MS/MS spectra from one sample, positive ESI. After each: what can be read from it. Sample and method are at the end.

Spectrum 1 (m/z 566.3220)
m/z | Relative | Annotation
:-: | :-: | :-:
566.3229 | 100 | precursor
507.2494 | 34 | C25H41NaO7P+ loss of C3H9N
558.2957 | 24 | 
499.2219 | 9 | 
544.3416 | 6 | 
146.9815 | 5 | C2H5NaO4P+
383.2568 | 5 | 
361.2749 | 2 | C23H37O3+
184.0725 | 2 | 
Which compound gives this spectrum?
Ion C28H50NNaO7P+, likely [M+Na]+ of C28H50NO7P; structure open. Likely class: Glycerophospholipids. Retention time: 72 s.

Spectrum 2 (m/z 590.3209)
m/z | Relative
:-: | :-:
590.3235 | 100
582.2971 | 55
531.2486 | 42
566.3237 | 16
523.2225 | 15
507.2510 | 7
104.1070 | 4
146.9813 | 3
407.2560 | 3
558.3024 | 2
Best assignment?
Best ion formula, uncertain: C30H50NNaO7P+. Retention time: 72 s.

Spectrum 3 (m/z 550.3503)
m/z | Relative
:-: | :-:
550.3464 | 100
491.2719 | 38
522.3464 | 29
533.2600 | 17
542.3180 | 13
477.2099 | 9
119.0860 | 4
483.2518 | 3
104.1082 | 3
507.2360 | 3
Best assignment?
Fragments with one fitting formula: 119.0860 C9H11+, 104.1082 C5H14NO+. No confident formula. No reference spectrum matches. Retention time: 77 s.

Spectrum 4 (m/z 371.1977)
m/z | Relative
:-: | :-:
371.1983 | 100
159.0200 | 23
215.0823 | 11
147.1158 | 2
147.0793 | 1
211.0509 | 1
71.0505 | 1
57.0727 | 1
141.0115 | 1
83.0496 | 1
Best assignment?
Reads as metal adduct ion. Retention time: 78 s.

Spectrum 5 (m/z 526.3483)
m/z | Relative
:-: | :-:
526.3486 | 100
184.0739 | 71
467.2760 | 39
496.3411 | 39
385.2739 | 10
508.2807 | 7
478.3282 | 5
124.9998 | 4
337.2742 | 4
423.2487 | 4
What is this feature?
Neutral losses: C3H9N to 467.2760. Tentative formulas, best first: C27H48N3O7+ (score 0.10, explains 79%). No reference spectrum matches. Retention time: 87 s.

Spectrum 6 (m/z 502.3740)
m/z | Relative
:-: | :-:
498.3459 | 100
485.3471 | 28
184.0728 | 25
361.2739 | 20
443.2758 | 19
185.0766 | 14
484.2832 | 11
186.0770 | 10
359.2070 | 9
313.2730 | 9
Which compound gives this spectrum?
Best ion formula, uncertain: C27H52NO7+. A better scan would help confirm this. Retention time: 91 s.

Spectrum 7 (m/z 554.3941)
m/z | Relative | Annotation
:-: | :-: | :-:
496.3398 | 100 | C24H51NO7P+ loss of C2H6N2
546.3556 | 39 | 
184.0729 | 36 | 
554.3937 | 8 | precursor
478.3304 | 5 | C24H49NO6P+ loss of C2H8N2O
528.3438 | 5 | 
Best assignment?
Best ion formula, uncertain: C26H57N3O7P+. A better scan would help confirm this. Retention time: 92 s.

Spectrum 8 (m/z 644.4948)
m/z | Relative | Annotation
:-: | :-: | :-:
644.4951 | 100 | precursor
459.2798 | 22 | C20H43O11+
570.3546 | 14 | 
133.0854 | 5 | C6H13O3+
184.0729 | 4 | C9H12O4+•
177.1116 | 3 | C8H17O4+
627.4682 | 3 | C32H67O11+ loss of NH3
89.0594 | 2 | C4H9O2+
552.3444 | 1 | 
415.2534 | 1 | C18H39O10+
Best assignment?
Ion C32H70NO11+, likely [M+NH4]+ of C32H66O11; structure open. Likely class: Organooxygen compounds. Retention time: 93 s.
Structure candidates for C32H66O11 [M+NH4]+, most likely first: CCCCCCCCCCCCOCCOCCOCCOCCOCCOCCOCCOCCOCCOCCO 30%; CCCCCCCCCCC(C)OCCOCCOCCOCCOCCOCCOCCOCCOCCOCCO (in silico) 3%; CC(C)CC(C)CC(CC(C)C)OCCOCCOCCOCCOCCOCCOCCOCCOCCOCCO 3%; none of these 64%

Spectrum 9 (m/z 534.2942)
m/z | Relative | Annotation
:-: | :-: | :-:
534.2960 | 100 | precursor
522.3539 | 20 | 
475.2224 | 18 | C21H41KO7P+ loss of C3H9N
184.0726 | 12 | 
104.1073 | 4 | C5H14NO+
504.3462 | 1 | 
Which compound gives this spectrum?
Best ion formula, uncertain: C24H50KNO7P+. Retention time: 94 s.

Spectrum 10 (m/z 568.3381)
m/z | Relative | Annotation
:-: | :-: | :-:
568.3369 | 100 | precursor
534.2949 | 66 | 
509.2627 | 31 | C25H43NaO7P+ loss of C3H9N
475.2225 | 17 | 
184.0723 | 5 | 
104.1068 | 3 | C5H14NO+
534.3503 | 3 | 
522.3563 | 2 | 
Which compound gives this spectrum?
A weak lead: LPC 20:3, C28H52NO7P, [M+Na]+. Retention time: 94 s.

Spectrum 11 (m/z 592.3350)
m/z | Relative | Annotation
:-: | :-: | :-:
592.3364 | 100 | precursor
568.3383 | 48 | 
533.2635 | 44 | C27H43NaO7P+ loss of C3H9N
509.2645 | 22 | 
534.2934 | 7 | C27H46NNaO6P+ loss of C3H6O
146.9810 | 3 | C2H5NaO4P+
409.2740 | 3 | 
104.1075 | 2 | C5H14NO+
184.0734 | 2 | 
568.4371 | 2 | 
Identity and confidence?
Best ion formula, uncertain: C30H52NNaO7P+. Likely class: Glycerophospholipids. A better scan would help confirm this. Retention time: 94 s.

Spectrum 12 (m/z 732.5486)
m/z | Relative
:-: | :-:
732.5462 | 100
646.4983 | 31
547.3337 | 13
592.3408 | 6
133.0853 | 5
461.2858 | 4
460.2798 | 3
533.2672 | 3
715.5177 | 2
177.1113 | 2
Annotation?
Best ion formula, uncertain: C36H78NO13+. Retention time: 95 s.

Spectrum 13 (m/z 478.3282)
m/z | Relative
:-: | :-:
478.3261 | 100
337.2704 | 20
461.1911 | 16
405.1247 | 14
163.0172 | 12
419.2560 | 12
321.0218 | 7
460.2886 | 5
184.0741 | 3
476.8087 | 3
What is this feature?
Best ion formula, uncertain: C24H49NO6P+. Another ion of the same compound would help confirm this. Retention time: 96 s.

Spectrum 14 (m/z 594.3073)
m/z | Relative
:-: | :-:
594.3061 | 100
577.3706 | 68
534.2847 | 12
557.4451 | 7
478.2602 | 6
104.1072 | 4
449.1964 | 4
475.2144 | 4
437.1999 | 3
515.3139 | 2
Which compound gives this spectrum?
Neutral losses: C2H4O2 to 534.2847. Fragments with one fitting formula: 104.1072 C5H14NO+. No confident formula. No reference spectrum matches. Retention time: 96 s.

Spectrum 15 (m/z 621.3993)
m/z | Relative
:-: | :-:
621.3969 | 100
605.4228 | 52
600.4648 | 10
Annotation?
Best ion formula, uncertain: C30H62KO10+. Another ion of the same compound would help confirm this. Retention time: 97 s.

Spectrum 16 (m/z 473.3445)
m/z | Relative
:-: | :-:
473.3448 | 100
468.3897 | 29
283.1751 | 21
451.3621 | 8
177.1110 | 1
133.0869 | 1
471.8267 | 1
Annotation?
Best ion formula, uncertain: C24H50NaO7+. Retention time: 101 s.

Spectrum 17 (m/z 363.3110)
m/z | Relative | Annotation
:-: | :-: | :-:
195.1227 | 100 | C8H19O5+
346.0184 | 61 | 
363.3077 | 43 | precursor
89.0604 | 16 | 
133.0860 | 14 | 
303.1885 | 13 | 
280.1331 | 10 | 
175.1610 | 8 | 
303.1775 | 7 | 
151.0942 | 6 | 
Which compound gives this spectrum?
Tentatively 3,6,9,12-Tetraoxatetracosan-1-ol, CCCCCCCCCCCCOCCOCCOCCOCCO or a related isomer (C20H42O5, [M+H]+). Likely class: Organooxygen compounds. Retention time: 106 s.
Structure candidates for C20H42O5 [M+H]+, most likely first: 3,6,9,12-Tetraoxatetracosan-1-ol, CCCCCCCCCCCCOCCOCCOCCOCCO 31%; none of these 69%

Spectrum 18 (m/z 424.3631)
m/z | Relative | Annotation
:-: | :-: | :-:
239.1489 | 100 | C10H23O6+
424.3632 | 65 | precursor
407.3366 | 40 | C22H47O6+ loss of NH3
133.0856 | 21 | 
89.0603 | 12 | 
177.1115 | 5 | 
195.1215 | 3 | 
Identity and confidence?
[M+NH4]+ of C22H46O6; probably Laureth-5, CCCCCCCCCCCCOCCOCCOCCOCCOCCO or a near isomer. Likely class: Organooxygen compounds. Retention time: 106 s.
Structure candidates for C22H46O6 [M+NH4]+, most likely first: Laureth-5, CCCCCCCCCCCCOCCOCCOCCOCCOCCO 78%; CCCCCCCCCCC(C)OCCOCCOCCOCCOCCO 4%; none of these 18%

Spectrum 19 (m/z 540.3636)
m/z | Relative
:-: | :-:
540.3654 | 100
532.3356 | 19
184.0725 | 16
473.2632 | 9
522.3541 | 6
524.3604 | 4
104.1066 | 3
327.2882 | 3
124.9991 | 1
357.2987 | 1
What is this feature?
Best ion formula, uncertain: C26H55NO8P+. A better scan would help confirm this. Retention time: 109 s.

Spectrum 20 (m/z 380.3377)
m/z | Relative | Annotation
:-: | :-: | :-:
195.1226 | 100 | C8H19O5+
363.3115 | 57 | C20H43O5+ loss of NH3
380.3371 | 25 | precursor
133.0854 | 19 | 
89.0601 | 13 | 
338.2095 | 7 | 
177.1127 | 7 | 
151.0962 | 4 | C6H15O4+
Which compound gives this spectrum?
[M+NH4]+ of C20H42O5; probably 3,6,9,12-Tetraoxatetracosan-1-ol, CCCCCCCCCCCCOCCOCCOCCOCCO or a near isomer. Likely class: Organooxygen compounds. Retention time: 111 s.
Structure candidates for C20H42O5 [M+NH4]+, most likely first: 3,6,9,12-Tetraoxatetracosan-1-ol, CCCCCCCCCCCCOCCOCCOCCOCCO 79%; 2-[2-[2-[2-(3-methylundecoxy)ethoxy]ethoxy]ethoxy]ethanol, CCCCCCCCC(C)CCOCCOCCOCCOCCO 4%; none of these 17%

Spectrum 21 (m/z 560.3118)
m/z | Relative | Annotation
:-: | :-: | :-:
560.3115 | 100 | precursor
485.2642 | 22 | 
501.2382 | 19 | C23H43KO7P+ loss of C3H9N
544.3370 | 17 | 
104.1073 | 3 | C5H14NO+
339.2887 | 2 | C21H39O3+
558.5161 | 1 | 
146.9814 | 1 | 
Annotation?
Probably LPC 18:1, C26H52NO7P, as [M+K]+. A better scan would help confirm this. Retention time: 112 s.

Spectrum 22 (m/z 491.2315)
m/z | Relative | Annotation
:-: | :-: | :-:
435.1686 | 100 | C19H33O7P2+ loss of C4H8
229.0020 | 47 | C5H11O6P2+
385.2930 | 24 | 
183.0410 | 20 | 
491.2308 | 15 | precursor
165.0297 | 13 | 
379.1069 | 8 | C15H25O7P2+
325.2096 | 7 | 
147.0199 | 6 | C5H8O3P+
341.2660 | 4 | 
Annotation?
Best ion formula, uncertain: C23H41O7P2+. Retention time: 114 s.

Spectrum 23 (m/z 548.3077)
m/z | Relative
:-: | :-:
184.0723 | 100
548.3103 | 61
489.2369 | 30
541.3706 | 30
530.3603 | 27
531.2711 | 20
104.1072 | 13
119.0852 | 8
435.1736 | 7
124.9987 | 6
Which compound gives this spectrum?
Fragments with one fitting formula: 119.0852 C9H11+, 104.1072 C5H14NO+. No confident formula. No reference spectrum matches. Retention time: 114 s.

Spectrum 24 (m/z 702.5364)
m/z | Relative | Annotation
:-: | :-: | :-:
702.5360 | 100 | precursor
658.5089 | 25 | 
503.3055 | 17 | C22H47O12+
459.2784 | 7 | C20H43O11+
133.0851 | 5 | C6H13O3+
177.1116 | 3 | C8H17O4+
685.5112 | 2 | C35H73O12+ loss of NH3
221.1384 | 1 | C10H21O5+
89.0599 | 1 | C4H9O2+
415.2537 | 1 | C18H39O10+
Annotation?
Best ion formula, uncertain: C35H76NO12+. This spectrum alone may not be enough to confirm it. Retention time: 115 s.
Structure candidates for C35H72O12 [M+NH4]+, most likely first: CCCCCCCCCCCCCOCCOCCOCCOCCOCCOCCOCCOCCOCCOCCOCCO 24%; CC(C)CCCCCCCCCCOCCOCCOCCOCCOCCOCCOCCOCCOCCOCCOCCO 4%; none of these 72%

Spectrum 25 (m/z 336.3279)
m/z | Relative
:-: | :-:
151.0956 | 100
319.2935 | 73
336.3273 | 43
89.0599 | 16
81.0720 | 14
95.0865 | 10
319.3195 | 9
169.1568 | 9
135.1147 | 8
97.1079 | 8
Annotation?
Best ion formula, uncertain: C22H42NO+. A better scan would help confirm this. Some main peaks are unassigned, so the spectrum may be mixed. Retention time: 118 s.

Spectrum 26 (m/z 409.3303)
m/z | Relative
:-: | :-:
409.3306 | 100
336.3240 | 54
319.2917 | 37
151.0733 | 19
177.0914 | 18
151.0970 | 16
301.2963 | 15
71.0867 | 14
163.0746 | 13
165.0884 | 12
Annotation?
Fragments with one fitting formula: 71.0867 C5H11+. No confident formula. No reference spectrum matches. Retention time: 119 s.

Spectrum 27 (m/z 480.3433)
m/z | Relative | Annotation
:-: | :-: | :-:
480.3421 | 100 | precursor
339.2881 | 44 | C21H39O3+
462.2975 | 13 | 
184.0724 | 7 | C5H15NO4P+
409.3365 | 6 | 
308.2964 | 4 | C20H38NO+
240.1004 | 3 | 
124.9997 | 3 | C2H6O4P+
419.2562 | 3 | 
104.1068 | 2 | C5H14NO+
Annotation?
A weak lead: LPE O-19:1, C24H50NO6P, [M+H]+. Retention time: 119 s.

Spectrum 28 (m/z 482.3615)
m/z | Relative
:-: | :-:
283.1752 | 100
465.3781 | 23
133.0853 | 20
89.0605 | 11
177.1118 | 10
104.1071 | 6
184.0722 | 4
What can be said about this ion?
Best ion formula, uncertain: C24H53NO6P+. Retention time: 121 s.

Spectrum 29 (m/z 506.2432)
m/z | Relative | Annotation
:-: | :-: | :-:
377.0928 | 100 | C15H23O7P2+
489.2181 | 95 | C23H39O7P2+ loss of NH3
433.1553 | 60 | C19H31O7P2+ loss of C4H11N
321.0300 | 36 | C11H15O7P2+
506.2448 | 16 | precursor
147.0203 | 8 | C5H8O3P+
Identity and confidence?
Ion C23H42NO7P2+, likely [M+NH4]+ of C23H38O7P2; structure open. Retention time: 126 s.
Structure candidates for C23H38O7P2 [M+NH4]+, most likely first: CC(C)(C)c1cc(C(C)(C)C)c(OP2OCC3(CO2)COP(=O)(O)OC3)c(C(C)(C)C)c1 (in silico) 18%; none of these 82%

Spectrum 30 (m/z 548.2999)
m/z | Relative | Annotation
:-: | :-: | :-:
531.2759 | 100 | C33H39O6+ loss of NH3
119.0863 | 38 | C9H11+
548.3044 | 20 | precursor
263.1285 | 11 | C15H19O4+
397.2025 | 11 | C24H29O5+
133.0651 | 8 | C9H9O+
411.1819 | 6 | C24H27O6+
307.1180 | 4 | C16H19O6+
Identity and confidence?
Ion C33H42NO6+, likely [M+NH4]+ of C33H38O6; structure open. Retention time: 127 s.

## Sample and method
Species: Mus musculus
Sample: time: 10 months; material: plasma; treatment: maternal Western diet plus BPA
Title: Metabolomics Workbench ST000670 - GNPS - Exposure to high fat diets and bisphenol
